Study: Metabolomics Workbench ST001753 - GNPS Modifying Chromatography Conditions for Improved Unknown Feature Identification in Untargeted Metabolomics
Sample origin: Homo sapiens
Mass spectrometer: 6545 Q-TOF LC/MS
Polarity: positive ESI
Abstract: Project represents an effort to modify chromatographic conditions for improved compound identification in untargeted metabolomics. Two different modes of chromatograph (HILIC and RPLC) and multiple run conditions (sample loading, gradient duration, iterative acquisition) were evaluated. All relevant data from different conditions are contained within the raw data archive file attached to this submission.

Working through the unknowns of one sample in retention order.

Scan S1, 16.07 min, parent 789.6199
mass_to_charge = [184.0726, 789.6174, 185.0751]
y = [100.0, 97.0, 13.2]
Likely the lipid PC 36:1 (C44H86NO8P, [M+H]+). What was isolated is the M+1 isotope of that ion. Estimated probability 0.80.

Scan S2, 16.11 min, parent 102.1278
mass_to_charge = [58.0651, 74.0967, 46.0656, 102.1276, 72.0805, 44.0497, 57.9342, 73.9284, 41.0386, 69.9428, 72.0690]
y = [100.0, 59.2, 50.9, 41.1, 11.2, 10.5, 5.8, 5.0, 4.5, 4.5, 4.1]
[M+H]+ of C6H15N; a weak lead is Triethylamine, CCN(CC)CC or something close to it. Class: Organonitrogen compounds. Estimated probability 0.50.
Assigned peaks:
- 41.0386 = C3H5+ (C3H11N lost)
- 44.0497 = C2H6N+ (C4H10 lost)
- 46.0656 = C2H8N+ (C4H8 lost)
- 58.0651 = C3H8N+ (C3H8 lost)
- 72.0805 = C4H10N+ (C2H6 lost)
- 74.0967 = C4H12N+ (C2H4 lost)
- 102.1276 = precursor
Chance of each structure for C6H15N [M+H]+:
- Triethylamine, CCN(CC)CC 47%
- not listed 53%

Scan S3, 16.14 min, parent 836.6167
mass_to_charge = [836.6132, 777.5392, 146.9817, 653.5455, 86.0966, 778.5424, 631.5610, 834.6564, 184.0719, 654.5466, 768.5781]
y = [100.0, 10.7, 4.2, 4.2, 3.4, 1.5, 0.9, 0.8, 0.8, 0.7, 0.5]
Best ion formula, uncertain: C46H88NNaO8P+. Class: Glycerophospholipids. Estimated probability 0.65.
Assigned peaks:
- 86.0966 = C5H12N+
- 146.9817 = C2H5NaO4P+
- 631.5610 = C39H76NaO4+
- 777.5392 = C43H79NaO8P+ (C3H9N lost)
- 836.6132 = precursor

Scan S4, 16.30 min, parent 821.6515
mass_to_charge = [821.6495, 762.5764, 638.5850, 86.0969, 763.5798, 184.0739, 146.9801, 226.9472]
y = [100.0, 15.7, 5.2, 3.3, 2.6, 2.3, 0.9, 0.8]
Likely the lipid SM 41:2;O2 (C46H91N2O6P, [M+Na]+). Estimated probability 0.83.
Assigned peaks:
- 86.0969 = C5H12N+
- 762.5764 = C43H82NNaO6P+ (C3H9N lost)
- 821.6495 = precursor

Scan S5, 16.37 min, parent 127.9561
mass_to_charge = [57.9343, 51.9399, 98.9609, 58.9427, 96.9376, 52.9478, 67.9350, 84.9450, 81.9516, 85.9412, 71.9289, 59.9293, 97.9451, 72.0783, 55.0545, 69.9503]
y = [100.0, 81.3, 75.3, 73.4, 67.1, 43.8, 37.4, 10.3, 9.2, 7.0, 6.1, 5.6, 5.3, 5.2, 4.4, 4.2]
Likely inorganic or metal-containing ion. Estimated probability 0.80.

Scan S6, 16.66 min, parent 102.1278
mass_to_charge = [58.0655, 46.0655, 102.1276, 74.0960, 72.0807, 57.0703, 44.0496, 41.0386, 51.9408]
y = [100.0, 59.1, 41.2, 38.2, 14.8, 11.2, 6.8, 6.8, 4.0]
[M+H]+ of C6H15N; a weak lead is Triethylamine, CCN(CC)CC or something close to it. Class: Organonitrogen compounds. Estimated probability 0.50.
Assigned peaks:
- 41.0386 = C3H5+ (C3H11N lost)
- 44.0496 = C2H6N+ (C4H10 lost)
- 46.0655 = C2H8N+ (C4H8 lost)
- 57.0703 = C4H9+ (C2H7N lost)
- 58.0655 = C3H8N+ (C3H8 lost)
- 72.0807 = C4H10N+ (C2H6 lost)
- 74.0960 = C4H12N+ (C2H4 lost)
- 102.1276 = precursor
Chance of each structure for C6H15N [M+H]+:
- Triethylamine, CCN(CC)CC 47%
- not listed 53%

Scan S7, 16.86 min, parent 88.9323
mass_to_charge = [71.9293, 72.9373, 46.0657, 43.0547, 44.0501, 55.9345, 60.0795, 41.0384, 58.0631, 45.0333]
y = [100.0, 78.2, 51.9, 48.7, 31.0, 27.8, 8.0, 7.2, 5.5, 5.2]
Likely iron adduct ion: FeHO2+. Estimated probability 0.97.

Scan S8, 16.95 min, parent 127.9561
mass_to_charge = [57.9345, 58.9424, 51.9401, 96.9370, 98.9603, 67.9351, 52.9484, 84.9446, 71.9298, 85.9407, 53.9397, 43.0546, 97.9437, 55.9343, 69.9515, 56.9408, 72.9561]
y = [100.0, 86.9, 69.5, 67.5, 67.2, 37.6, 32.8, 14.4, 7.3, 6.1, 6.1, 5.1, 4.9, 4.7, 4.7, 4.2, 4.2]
Likely inorganic or metal-containing ion. Estimated probability 0.80.

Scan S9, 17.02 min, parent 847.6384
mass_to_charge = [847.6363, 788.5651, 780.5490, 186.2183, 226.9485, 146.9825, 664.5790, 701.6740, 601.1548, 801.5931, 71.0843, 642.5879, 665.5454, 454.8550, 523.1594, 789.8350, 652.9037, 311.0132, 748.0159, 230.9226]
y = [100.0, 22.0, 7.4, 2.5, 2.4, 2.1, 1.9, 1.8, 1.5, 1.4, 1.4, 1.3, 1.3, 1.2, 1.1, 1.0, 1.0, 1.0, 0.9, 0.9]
Likely the lipid PC O-40:4 (C48H90NO7P, [M+Na]+). What was isolated is the M+1 isotope of that ion. Estimated probability 0.87.

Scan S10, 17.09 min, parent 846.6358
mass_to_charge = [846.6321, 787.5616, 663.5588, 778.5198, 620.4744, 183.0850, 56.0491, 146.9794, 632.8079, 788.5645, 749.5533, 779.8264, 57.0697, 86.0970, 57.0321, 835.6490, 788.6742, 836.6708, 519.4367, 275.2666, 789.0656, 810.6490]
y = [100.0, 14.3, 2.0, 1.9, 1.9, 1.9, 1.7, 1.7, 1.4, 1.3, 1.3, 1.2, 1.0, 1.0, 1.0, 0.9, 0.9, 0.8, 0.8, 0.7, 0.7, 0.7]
Tentatively the lipid PC O-40:4 (C48H90NO7P, [M+Na]+). Estimated probability 0.61.
Assigned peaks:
- 56.0491 = C3H6N+
- 57.0697 = C4H9+
- 86.0970 = C5H12N+
- 519.4367 = C31H60NaO4+
- 620.4744 = C35H68NNaO4P+
- 787.5616 = C45H81NaO7P+ (C3H9N lost)
- 846.6321 = precursor

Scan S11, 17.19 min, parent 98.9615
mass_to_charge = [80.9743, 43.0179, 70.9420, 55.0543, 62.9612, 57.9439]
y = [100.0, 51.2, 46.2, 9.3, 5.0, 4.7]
Likely inorganic or metal-containing ion. Estimated probability 0.80.

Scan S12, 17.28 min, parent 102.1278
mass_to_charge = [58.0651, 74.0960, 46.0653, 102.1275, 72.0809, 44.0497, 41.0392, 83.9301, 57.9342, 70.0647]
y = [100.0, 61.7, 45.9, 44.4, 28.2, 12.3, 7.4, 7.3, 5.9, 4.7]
[M+H]+ of C6H15N; a weak lead is Triethylamine, CCN(CC)CC or something close to it. Class: Organonitrogen compounds. Estimated probability 0.50.
Assigned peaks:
- 41.0392 = C3H5+ (C3H11N lost)
- 44.0497 = C2H6N+ (C4H10 lost)
- 46.0653 = C2H8N+ (C4H8 lost)
- 58.0651 = C3H8N+ (C3H8 lost)
- 72.0809 = C4H10N+ (C2H6 lost)
- 74.0960 = C4H12N+ (C2H4 lost)
- 102.1275 = precursor
Chance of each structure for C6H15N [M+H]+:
- Triethylamine, CCN(CC)CC 47%
- not listed 53%

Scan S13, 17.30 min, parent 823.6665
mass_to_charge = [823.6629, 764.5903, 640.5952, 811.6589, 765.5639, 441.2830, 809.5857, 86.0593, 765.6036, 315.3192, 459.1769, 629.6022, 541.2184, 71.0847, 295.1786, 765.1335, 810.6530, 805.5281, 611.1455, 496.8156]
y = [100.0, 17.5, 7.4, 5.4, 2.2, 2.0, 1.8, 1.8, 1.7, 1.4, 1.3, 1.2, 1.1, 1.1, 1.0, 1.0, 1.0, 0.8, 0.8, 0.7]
Likely the lipid SM 41:1;O2 (C46H93N2O6P, [M+Na]+). Estimated probability 0.76.
Assigned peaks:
- 71.0847 = C5H11+
- 86.0593 = C4H8NO+
- 441.2830 = C21H43N2NaO4P+
- 764.5903 = C43H84NNaO6P+ (C3H9N lost)
- 823.6629 = precursor

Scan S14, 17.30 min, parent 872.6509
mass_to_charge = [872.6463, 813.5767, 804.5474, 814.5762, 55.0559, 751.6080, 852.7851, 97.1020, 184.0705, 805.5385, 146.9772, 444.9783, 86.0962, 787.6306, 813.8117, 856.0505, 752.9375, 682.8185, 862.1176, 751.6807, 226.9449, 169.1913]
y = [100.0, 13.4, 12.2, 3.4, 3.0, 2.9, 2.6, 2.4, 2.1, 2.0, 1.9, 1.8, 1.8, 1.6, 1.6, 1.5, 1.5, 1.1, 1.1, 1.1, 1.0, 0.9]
C50H92NNaO7P+; most likely C50H92NO7P as [M+Na]+. No structure assigned.

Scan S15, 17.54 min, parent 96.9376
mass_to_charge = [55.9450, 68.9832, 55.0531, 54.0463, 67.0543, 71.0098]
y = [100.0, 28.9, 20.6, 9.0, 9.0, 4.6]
Likely inorganic or metal-containing ion. Estimated probability 0.80.

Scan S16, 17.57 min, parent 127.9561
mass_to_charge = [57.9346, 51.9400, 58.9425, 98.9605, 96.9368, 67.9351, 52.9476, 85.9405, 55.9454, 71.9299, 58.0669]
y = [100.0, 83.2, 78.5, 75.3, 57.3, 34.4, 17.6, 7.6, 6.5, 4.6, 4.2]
Likely inorganic or metal-containing ion. Estimated probability 0.80.

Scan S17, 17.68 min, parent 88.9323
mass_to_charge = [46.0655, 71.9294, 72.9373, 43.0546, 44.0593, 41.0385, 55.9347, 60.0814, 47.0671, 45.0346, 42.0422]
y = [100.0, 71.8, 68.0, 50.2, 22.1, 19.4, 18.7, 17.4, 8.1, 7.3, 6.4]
Likely iron adduct ion: FeHO2+. Estimated probability 0.97.

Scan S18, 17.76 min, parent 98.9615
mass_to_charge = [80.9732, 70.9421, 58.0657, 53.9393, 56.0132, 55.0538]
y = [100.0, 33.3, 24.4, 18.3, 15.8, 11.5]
Likely inorganic or metal-containing ion. Estimated probability 0.80.

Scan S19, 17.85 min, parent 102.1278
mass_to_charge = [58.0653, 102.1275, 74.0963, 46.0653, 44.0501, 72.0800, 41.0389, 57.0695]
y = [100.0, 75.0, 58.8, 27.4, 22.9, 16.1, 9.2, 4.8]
[M+H]+ of C6H15N; a weak lead is Triethylamine, CCN(CC)CC or something close to it. Class: Organonitrogen compounds. Estimated probability 0.50.
Assigned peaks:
- 41.0389 = C3H5+ (C3H11N lost)
- 44.0501 = C2H6N+ (C4H10 lost)
- 46.0653 = C2H8N+ (C4H8 lost)
- 57.0695 = C4H9+ (C2H7N lost)
- 58.0653 = C3H8N+ (C3H8 lost)
- 72.0800 = C4H10N+ (C2H6 lost)
- 74.0963 = C4H12N+ (C2H4 lost)
- 102.1275 = precursor
Chance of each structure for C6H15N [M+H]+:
- Triethylamine, CCN(CC)CC 47%
- not listed 53%

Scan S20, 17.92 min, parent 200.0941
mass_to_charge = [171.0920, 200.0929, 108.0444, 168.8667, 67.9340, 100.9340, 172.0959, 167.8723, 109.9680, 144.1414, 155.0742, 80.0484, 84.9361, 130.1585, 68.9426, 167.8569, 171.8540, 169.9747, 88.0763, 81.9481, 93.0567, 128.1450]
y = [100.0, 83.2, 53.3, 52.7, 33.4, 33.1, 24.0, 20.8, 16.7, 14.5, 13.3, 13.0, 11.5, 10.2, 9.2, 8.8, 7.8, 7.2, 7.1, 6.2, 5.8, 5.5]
Fragments with one fitting formula: 88.0763 C4H10NO+.

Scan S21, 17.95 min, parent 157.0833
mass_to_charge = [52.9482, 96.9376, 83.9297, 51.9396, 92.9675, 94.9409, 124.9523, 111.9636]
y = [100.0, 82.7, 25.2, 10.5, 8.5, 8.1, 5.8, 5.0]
Likely inorganic or metal-containing ion. Estimated probability 0.80.

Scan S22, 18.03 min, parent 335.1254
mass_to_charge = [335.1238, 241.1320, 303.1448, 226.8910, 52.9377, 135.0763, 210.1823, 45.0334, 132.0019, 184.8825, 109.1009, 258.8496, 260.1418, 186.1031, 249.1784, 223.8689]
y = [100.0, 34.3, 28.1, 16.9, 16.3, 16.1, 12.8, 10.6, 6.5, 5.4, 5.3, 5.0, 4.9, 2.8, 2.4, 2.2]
Fragments with one fitting formula: 109.1009 C8H13+, 45.0334 C2H5O+.
